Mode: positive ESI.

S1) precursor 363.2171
81.0707,186(C6H9+)  95.0861,239(C7H11+)  107.0858,169(C8H11+)  109.1016,126(C8H13+)  123.0443,810(C7H7O2+)  125.0966,110(C8H13O+)  141.0550,226(C7H9O3+)  201.0915,269(C13H13O2+)  203.1066,151(C13H15O2+)  203.1441,144(C14H19O+)  205.1591,385(C14H21O+)  211.1125,182  219.1022,207(C13H15O3+)  221.1168,221  221.1527,179  223.1696,773(C14H23O2+)  229.1227,137(C15H17O2+)  235.1690,169  247.1328,138(C15H19O3+)  251.0473,1000  281.1909,214(C20H25O+ (loss of CH6O4))  291.1727,131  299.2010,272(C20H27O2+ (loss of CH2O2 + H2O))  309.1854,545(C21H25O2+ (loss of 3 H2O))  317.2115,127(C20H29O3+ (loss of CH2O2))  327.1962,749(C21H27O3+ (loss of 2 H2O))  345.2068,734(C21H29O4+ (loss of H2O))  363.2168,485(precursor)
ID: C21H31O5+; most likely C21H30O5 as [M+H]+. No structure assigned. Likely class: Prenol lipids. (p = 0.95). It comes off at 14.7 min.
Structure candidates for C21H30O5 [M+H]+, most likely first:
  Tricycloalternarene K, CC(CCCC(C)C1=CCC2(C)OC3=C(CC12)C(=O)CCC3O)C(=O)O, p=8%
  CC(CCCC(C)C1=CCC2(C)OC3=C(CC12)C(=O)C(O)CC3)C(=O)O, p=4%
  CC(C=O)=CCCC(C)C1=CCC(C)(O)C1CC1=C(O)CCC(O)C1=O, p=3%
  something else, p=85%

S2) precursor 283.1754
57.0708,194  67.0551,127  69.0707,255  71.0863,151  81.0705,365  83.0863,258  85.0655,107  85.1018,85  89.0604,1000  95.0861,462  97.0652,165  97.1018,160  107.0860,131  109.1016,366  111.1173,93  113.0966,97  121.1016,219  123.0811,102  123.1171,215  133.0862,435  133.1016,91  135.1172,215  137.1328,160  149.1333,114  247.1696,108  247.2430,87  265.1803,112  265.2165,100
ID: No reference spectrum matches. Candidate ion formulas, none certain: C12H27O7+ (score 0.84, explains 93%). If right, neutral C12H26O7, [M+H]+. Under C12H27O7+: main product ions: 149.1333 C11H17+, 137.1328 C10H17+, 135.1172 C10H15+, 133.1016 C10H13+, 133.0862 C6H13O3+, 123.1171 C9H15+, 123.0811 C8H11O+, 121.1016 C9H13+, 113.0966 C7H13O+, 111.1173 C8H15+, 109.1016 C8H13+, 107.0860 C8H11+, 97.1018 C7H13+, 97.0652 C6H9O+, 95.0861 C7H11+, 89.0604 C4H9O2+, 85.1018 C6H13+, 85.0655 C5H9O+, 83.0863 C6H11+, 81.0705 C6H9+, 71.0863 C5H11+, 69.0707 C5H9+, 67.0551 C5H7+, 57.0708 C4H9+. It comes off at 15.2 min.

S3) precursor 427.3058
55.0552,357(C4H7+)  69.0706,109(C5H9+)  71.0499,786(C4H7O+)  73.0656,320(C4H9O+)  79.0551,103(C6H7+)  81.0706,214(C6H9+)  83.0499,203(C5H7O+)  85.0655,190(C5H9O+)  87.0809,132(C5H11O+)  93.0705,131(C7H9+)  95.0862,240(C7H11+)  97.0654,167(C6H9O+)  105.0702,100(C8H9+)  107.0860,163(C8H11+)  109.1016,199(C8H13+)  113.0965,319(C7H13O+)  115.0758,1000(C6H11O2+)  119.0860,146(C9H11+)  121.1017,182(C9H13+)  123.0809,196(C8H11O+)  133.1015,177(C10H13+)  135.1171,114(C10H15+)  147.1168,135(C11H15+)  153.0916,111(C9H13O2+)  159.1171,148(C12H15+)  161.1324,104(C12H17+)  355.2635,804(C24H35O2+ (loss of H8O4))  356.2667,665
ID: Ion formula probably C24H43O6+. (p = 0.59). It comes off at 14.2 min.

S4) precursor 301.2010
69.0707,668(C5H9+)  81.0705,494(C6H9+)  83.0861,263(C6H11+)  89.0604,350(C4H9O2+)  95.0861,778(C7H11+)  97.0653,479(C6H9O+)  99.0446,604(C5H7O2+)  99.0809,348(C6H11O+)  107.0861,491(C8H11+)  109.1017,765(C8H13+)  111.1173,610(C8H15+)  113.0603,339(C6H9O2+)  115.0757,378(C6H11O2+)  119.0862,264(C9H11+)  121.1015,551(C9H13+)  123.1174,357(C9H15+)  125.0965,500(C8H13O+)  127.0757,362(C7H11O2+)  135.1171,360(C10H15+)  137.0966,285(C9H13O+)  143.1070,536(C8H15O2+)  151.1484,992(C11H19+)  171.1021,451(C9H15O3+)  191.1798,1000(C14H23+)  209.1903,881(C14H25O+ (loss of C2H4O4))  219.1747,552(C15H23O+ (loss of CH6O4))  237.1850,534(C15H25O2+ (loss of CH2O2 + H2O))  247.1698,357(C16H23O2+ (loss of 3 H2O))
ID: C16H29O5+; most likely C16H28O5 as [M+H]+. No structure assigned. (p = 0.86). It comes off at 13.5 min.

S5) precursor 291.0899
67.0550,85(C5H7+)  71.0499,56(C4H7O+)  79.0550,48(C6H7+)  81.0706,76(C6H9+)  91.0548,207(C7H7+)  93.0707,57(C7H9+)  95.0860,49(C7H11+)  105.0703,177(C8H9+)  107.0860,63(C8H11+)  109.0655,55(C7H9O+)  109.1016,46(C8H13+)  119.0859,108(C9H11+)  123.0806,55(C8H11O+)  125.0601,74(C7H9O2+)  131.0859,144(C10H11+)  133.0643,54(C9H9O+)  133.1014,1000(C10H13+)  135.0807,41(C9H11O+)  147.0807,97(C10H11O+)  147.1171,246(C11H15+)  151.1125,55(C10H15O+)  157.1017,53(C12H13+)  175.1121,476  193.1227,448(C12H17O2+ (loss of H2O4S))  211.1327,121(C12H19O3+ (loss of SO3))  245.0845,197(C11H17O4S+ (loss of CH2O2))  273.0798,88(C12H17O5S+ (loss of H2O))  273.1854,111
ID: C12H19O6S+; most likely C12H18O6S as [M+H]+. No structure assigned. (p = 0.76). It comes off at 13.8 min.

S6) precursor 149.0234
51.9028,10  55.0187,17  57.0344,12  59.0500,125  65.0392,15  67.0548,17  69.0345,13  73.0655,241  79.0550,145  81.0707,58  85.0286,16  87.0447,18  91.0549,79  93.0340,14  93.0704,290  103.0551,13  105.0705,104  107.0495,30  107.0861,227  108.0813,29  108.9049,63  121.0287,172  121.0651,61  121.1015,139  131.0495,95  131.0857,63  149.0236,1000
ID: Ion formula probably C8H5O3+. This spectrum alone may not be enough to confirm it. It comes off at 14.3 min.

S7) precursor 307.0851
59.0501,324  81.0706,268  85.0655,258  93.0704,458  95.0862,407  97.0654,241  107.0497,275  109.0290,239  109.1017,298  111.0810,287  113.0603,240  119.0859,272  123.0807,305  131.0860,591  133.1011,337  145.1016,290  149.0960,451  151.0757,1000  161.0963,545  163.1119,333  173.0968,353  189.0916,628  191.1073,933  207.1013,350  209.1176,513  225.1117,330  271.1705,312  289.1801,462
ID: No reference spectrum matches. No formula scored well. By mass alone: 145.1016 C11H13+, 133.1011 C10H13+, 131.0860 C10H11+, 119.0859 C9H11+, 113.0603 C6H9O2+, 111.0810 C7H11O+, 109.1017 C8H13+, 109.0290 C6H5O2+, 107.0497 C7H7O+, 97.0654 C6H9O+, 95.0862 C7H11+, 93.0704 C7H9+, 85.0655 C5H9O+, 81.0706 C6H9+, 59.0501 C3H7O+. It comes off at 15.0 min.

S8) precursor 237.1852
67.0550,309(C5H7+)  81.0705,406(C6H9+)  95.0494,294(C6H7O+)  95.0862,1000(C7H11+)  97.0654,278(C6H9O+)  99.0809,383(C6H11O+)  107.0859,529(C8H11+)  109.0657,465(C7H9O+)  109.1014,765(C8H13+)  119.0860,371(C9H11+)  121.1015,729(C9H13+)  123.0806,634(C8H11O+)  123.1171,329(C9H15+)  135.1172,519(C10H15+)  137.0962,565(C9H13O+)  159.1170,836(C12H15+ (loss of C3H10O2))  161.1328,332(C12H17+ (loss of C3H8O2))  169.0350,375  177.0550,852  177.1281,804(C12H17O+ (loss of C3H8O))  177.1637,700(C13H21+ (loss of C2H4O2))  179.1071,649(C11H15O2+ (loss of C4H10))  179.1431,505(C12H19O+ (loss of C3H6O))  191.1435,666(C13H19O+ (loss of C2H6O))  201.1647,409(C15H21+ (loss of 2 H2O))  219.1381,308  219.1747,692(C15H23O+ (loss of H2O))  237.1856,820(precursor)
ID: C15H25O2+; most likely C15H24O2 as [M+H]+. No structure assigned. (p = 0.82). It comes off at 14.9 min.

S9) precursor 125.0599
50.9271,22  53.0393,21(C4H5+ (loss of C3H4O2))  54.0108,18  54.0347,224  55.0188,34(C3H3O+ (loss of C4H6O))  55.0552,297(C4H7+ (loss of C3H2O2))  67.0551,60(C5H7+ (loss of C2H2O2))  69.0344,237(C4H5O+ (loss of C3H4O))  69.0707,304(C5H9+ (loss of C2O2))  79.0550,419(C6H7+ (loss of CH2O2))  81.0344,30(C5H5O+ (loss of C2H4O))  81.0705,235(C6H9+ (loss of CO2))  83.0498,351(C5H7O+ (loss of C2H2O))  83.0863,38  84.0450,110  84.9603,35  91.0548,106  95.0497,56(C6H7O+ (loss of CH2O))  97.0292,229(C5H5O2+ (loss of C2H4))  97.0402,38  97.0653,397(C6H9O+ (loss of CO))  97.1018,55  107.0498,57(C7H7O+ (loss of H2O))  107.0862,459  125.0600,1000(precursor)
ID: Composition C7H9O2+; not identified further. (p = 1.00). It comes off at 14.4 min.

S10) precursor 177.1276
59.0501,219(C3H7O+)  81.0706,100(C6H9+ (loss of C6H8O))  93.0705,96(C7H9+ (loss of C5H8O))  95.0861,119(C7H11+ (loss of C5H6O))  101.0598,38  107.0861,175(C8H11+ (loss of C4H6O))  117.0341,41  117.0703,42(C9H9+ (loss of C3H8O))  119.0860,35  121.1016,231(C9H13+ (loss of C3H4O))  131.0858,80(C10H11+ (loss of C2H6O))  135.0811,42(C9H11O+ (loss of C3H6))  135.1174,178(C10H15+ (loss of C2H2O))  145.0285,291  149.0236,1000  159.0807,124  159.1170,406(C12H15+ (loss of H2O))  177.1277,647(precursor)
ID: Composition C12H17O+; not identified further. (p = 1.00). It comes off at 15.0 min.

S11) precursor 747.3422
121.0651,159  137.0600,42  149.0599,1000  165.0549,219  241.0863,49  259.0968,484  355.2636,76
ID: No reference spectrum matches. Candidate ion formulas, none certain: C35H55O17+ (score 0.54, explains 94%). If right, neutral C35H54O17, [M+H]+. Under C35H55O17+: peaks explained: 355.2636 C24H35O2+, 259.0968 C15H15O4+, 241.0863 C15H13O3+, 165.0549 C9H9O3+, 149.0599 C9H9O2+, 137.0600 C8H9O2+, 121.0651 C8H9O+. It comes off at 13.3 min.

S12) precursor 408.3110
81.0706,81(C6H9+)  93.0704,60(C7H9+)  95.0860,84(C7H11+)  101.0602,94(C5H9O2+)  105.0705,58(C8H9+)  107.0860,69(C8H11+)  119.0860,56(C9H11+)  121.1016,67(C9H13+)  133.1014,81(C10H13+)  135.1173,61(C10H15+)  145.1013,70(C11H13+)  147.1172,102(C11H15+)  159.1172,161(C12H15+)  161.1328,62(C12H17+)  199.1490,69(C15H19+)  211.1487,62(C16H19+)  213.1643,110(C16H21+)  227.1796,68  245.1540,87  308.2458,58  336.2411,106  337.2532,113(C24H33O+ (loss of H9NO3))  353.2478,170  354.2512,486  355.2635,1000(C24H35O2+ (loss of 2 H2O + NH3))  371.2584,78  372.2613,204  373.2738,99(C24H37O3+ (loss of H2O + NH3))
ID: C24H42NO4+; most likely C24H38O4 as [M+NH4]+. No structure assigned. (p = 0.72). It comes off at 13.5 min.
Structure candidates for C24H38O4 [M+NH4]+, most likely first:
  Apocholic acid, CC(CCC(=O)O)C1CCC2=C3CCC4CC(O)CCC4(C)C3CC(O)C21C, p=30%
  7beta-Hydroxy-12-oxo-5beta-cholan-24-oic Acid, CC(CCC(=O)O)C1CCC2C3C(O)CC4CCCCC4(C)C3CC(=O)C12C, p=11%
  something else, p=59%

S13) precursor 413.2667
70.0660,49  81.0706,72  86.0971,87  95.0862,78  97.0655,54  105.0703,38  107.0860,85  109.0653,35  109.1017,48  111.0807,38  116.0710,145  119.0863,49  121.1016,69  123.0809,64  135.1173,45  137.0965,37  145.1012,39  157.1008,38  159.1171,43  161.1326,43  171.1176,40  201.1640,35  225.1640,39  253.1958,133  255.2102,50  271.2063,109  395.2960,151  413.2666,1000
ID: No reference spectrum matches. No formula scored well. By mass alone: 171.1176 C13H15+, 161.1326 C12H17+, 159.1171 C12H15+, 145.1012 C11H13+, 135.1173 C10H15+, 123.0809 C8H11O+, 121.1016 C9H13+, 119.0863 C9H11+, 116.0710 C5H10NO2+, 109.1017 C8H13+, 109.0653 C7H9O+, 107.0860 C8H11+, 105.0703 C8H9+, 97.0655 C6H9O+, 95.0862 C7H11+, 86.0971 C5H12N+, 81.0706 C6H9+, 70.0660 C4H8N+. Commonly read as 86.0971 (leucine or isoleucine immonium), 70.0660 (proline immonium), though other structures fit. It comes off at 14.5 min.

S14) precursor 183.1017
57.0707,98(C4H9+)  67.0551,78(C5H7+)  69.0707,85(C5H9+)  71.0500,217(C4H7O+)  71.0862,61(C5H11+)  81.0705,248(C6H9+)  83.0862,101(C6H11+)  85.1018,141(C6H13+ (loss of C4H2O3))  93.0703,54(C7H9+ (loss of C3H6O3))  95.0861,383(C7H11+ (loss of C3H4O3))  105.0340,153(C7H5O+ (loss of C3H10O2))  107.0859,137(C8H11+ (loss of C2H4O3))  109.0651,68(C7H9O+ (loss of C3H6O2))  109.1016,199(C8H13+ (loss of C2H2O3))  113.0602,62(C6H9O2+ (loss of C4H6O))  113.0966,137(C7H13O+ (loss of C3H2O2))  113.9641,157  121.1016,71(C9H13+ (loss of CH2O3))  123.0807,310(C8H11O+ (loss of C2H4O2))  123.1171,223  125.0963,161(C8H13O+ (loss of C2H2O2))  137.0964,124(C9H13O+ (loss of CH2O2))  137.1327,61  147.1168,70  155.1432,1000  165.0913,128(C10H13O2+ (loss of H2O))  165.1276,127  183.1018,104(precursor)
ID: C10H15O3+; most likely C10H14O3 as [M+H]+. No structure assigned. (p = 0.94). It comes off at 14.2 min.

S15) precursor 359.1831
67.0551,131(C5H7+)  69.0706,114(C5H9+)  81.0706,193(C6H9+)  83.0861,103(C6H11+)  84.0451,115  85.0654,98(C5H9O+)  93.0704,161(C7H9+)  95.0497,100(C6H7O+)  95.0860,321(C7H11+)  97.0654,106(C6H9O+)  107.0859,124(C8H11+)  109.0652,200(C7H9O+)  109.1016,257(C8H13+)  111.0808,259(C7H11O+)  119.0860,91(C9H11+)  121.1016,226(C9H13+)  123.0805,123(C8H11O+)  123.1172,103(C9H15+)  130.0502,597  131.0537,125  133.1015,115(C10H13+)  135.1171,165(C10H15+)  139.1120,98(C9H15O+)  149.1326,83(C11H17+)  151.1116,91(C10H15O+)  155.1065,91(C9H15O2+)  341.1732,316(C19H26NaO4+ (loss of H2O))  359.1835,1000(precursor)
ID: Ion formula probably C19H28NaO5+. (p = 0.59). It comes off at 14.2 min.

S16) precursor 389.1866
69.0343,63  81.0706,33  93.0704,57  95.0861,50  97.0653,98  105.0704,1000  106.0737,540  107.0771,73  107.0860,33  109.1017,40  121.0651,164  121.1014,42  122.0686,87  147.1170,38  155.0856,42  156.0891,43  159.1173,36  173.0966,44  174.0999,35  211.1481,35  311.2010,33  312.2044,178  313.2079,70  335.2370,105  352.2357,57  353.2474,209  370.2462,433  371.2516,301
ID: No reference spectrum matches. No formula scored well. By mass alone: 105.0704 C8H9+, 97.0653 C6H9O+, 95.0861 C7H11+, 93.0704 C7H9+, 69.0343 C4H5O+. It comes off at 14.4 min.

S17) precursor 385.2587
55.0552,111(C4H7+)  69.0707,115(C5H9+)  71.0500,286(C4H7O+)  73.0656,88(C4H9O+)  81.0706,206(C6H9+)  83.0499,69(C5H7O+)  93.0705,52(C7H9+)  95.0861,348(C7H11+)  97.0654,126(C6H9O+)  99.0447,54(C5H7O2+)  107.0860,107(C8H11+)  109.0653,164(C7H9O+)  109.1017,82(C8H13+)  111.0811,79(C7H11O+)  113.0609,57(C6H9O2+)  113.0965,1000(C7H13O+)  115.0757,298(C6H11O2+)  119.0860,70(C9H11+)  121.1014,81(C9H13+)  123.0809,130(C8H11O+)  125.0964,53(C8H13O+)  133.1013,92(C10H13+)  135.1171,55(C10H15+)  137.0965,56(C9H13O+)  147.1172,54(C11H15+)  149.1328,51(C11H17+)  161.1327,59(C12H17+)  169.0863,189(C9H13O3+)
ID: C21H37O6+; most likely C21H36O6 as [M+H]+. No structure assigned. (p = 0.72). It comes off at 13.1 min.

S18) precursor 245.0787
57.0708,637(C4H9+)  67.0553,283(C5H7+)  69.0707,486(C5H9+)  71.0500,110(C4H7O+)  71.0865,161(C5H11+)  81.0708,470(C6H9+)  83.0863,158(C6H11+)  85.0655,581(C5H9O+)  87.0450,342(C4H7O2+)  93.0708,140(C7H9+)  95.0864,475(C7H11+)  97.0654,245(C6H9O+)  97.1020,137  105.0711,96(C8H9+)  107.0865,166(C8H11+)  109.0655,168(C7H9O+)  109.1020,318(C8H13+)  115.0394,1000(C5H7O3+)  121.1020,329(C9H13+)  123.0813,165(C8H11O+)  131.0862,112(C10H11+)  133.1017,100(C10H13+)  135.1171,252  169.0869,146(C9H13O3+ (loss of C3HNaO))  185.0980,97  191.1805,130  227.1440,102  245.0790,656(precursor)
ID: Ion formula probably C12H14NaO4+. (p = 0.56). It comes off at 14.8 min.

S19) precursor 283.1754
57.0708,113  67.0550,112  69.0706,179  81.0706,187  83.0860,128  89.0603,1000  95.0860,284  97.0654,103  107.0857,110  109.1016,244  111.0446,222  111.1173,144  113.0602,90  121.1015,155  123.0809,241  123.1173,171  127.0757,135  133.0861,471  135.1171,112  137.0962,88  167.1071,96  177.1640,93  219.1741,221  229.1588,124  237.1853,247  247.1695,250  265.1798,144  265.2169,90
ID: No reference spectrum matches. Candidate ion formulas, none certain: C12H27O7+ (score 0.39, explains 76%). By mass alone: 89.0603 C4H9O2+, 83.0860 C6H11+, 81.0706 C6H9+, 69.0706 C5H9+, 67.0550 C5H7+, 57.0708 C4H9+. Commonly read as 89.0603 (polyethylene glycol unit), though other structures fit. It comes off at 14.6 min.

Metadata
Organism or sample type: Mus musculus
Mass spectrometer: Q-Exactive
Study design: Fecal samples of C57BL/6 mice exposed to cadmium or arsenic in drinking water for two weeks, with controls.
Run details: method: nanoLC Q-Exactive positive DDA; strain: C57BL/6; material: feces; time: 2 weeks exposure; medium: drinking water
Project: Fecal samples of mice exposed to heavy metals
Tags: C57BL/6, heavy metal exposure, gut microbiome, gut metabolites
